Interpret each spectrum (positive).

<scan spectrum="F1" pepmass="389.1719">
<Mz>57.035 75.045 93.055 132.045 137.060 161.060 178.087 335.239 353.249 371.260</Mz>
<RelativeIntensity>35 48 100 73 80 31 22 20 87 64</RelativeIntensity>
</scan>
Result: Small ions: 93.055 C3H9O3+, 75.045 C3H7O2+. Formula: undetermined. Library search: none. Observed at 16.2 min.

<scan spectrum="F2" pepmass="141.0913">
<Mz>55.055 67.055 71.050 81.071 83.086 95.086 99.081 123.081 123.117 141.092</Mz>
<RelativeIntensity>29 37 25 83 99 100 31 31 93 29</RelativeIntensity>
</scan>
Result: Likely formula C8H12O2 ([M+H]+, ion C8H13O2+). Observed at 16.3 min.
Annotated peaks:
141.092 = C8H13O2+ (precursor)
123.081 = C8H11O+ (H2O lost)
99.081 = C6H11O+ (C2H2O lost)
95.086 = C7H11+ (CH2O2 lost)
83.086 = C6H11+ (C2H2O2 lost)
81.071 = C6H9+ (C2H4O2 lost)
71.050 = C4H7O+ (C4H6O lost)
67.055 = C5H7+ (C3H6O2 lost)
55.055 = C4H7+ (C4H6O2 lost)

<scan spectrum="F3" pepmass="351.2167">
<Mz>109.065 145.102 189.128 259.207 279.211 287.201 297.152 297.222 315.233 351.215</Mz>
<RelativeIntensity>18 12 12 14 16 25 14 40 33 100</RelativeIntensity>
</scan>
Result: Mass differences fit CH2O2 + H2O to 287.201. Small ions: 145.102 C11H13+, 109.065 C7H9O+. Formula: undetermined. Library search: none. Observed at 16.3 min.

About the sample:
Source given for the study: C57BL/6
Instrument: Q-Exactive
Study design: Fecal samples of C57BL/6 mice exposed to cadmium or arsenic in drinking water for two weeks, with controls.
Method: nanoLC Q-Exactive positive DDA
Dataset: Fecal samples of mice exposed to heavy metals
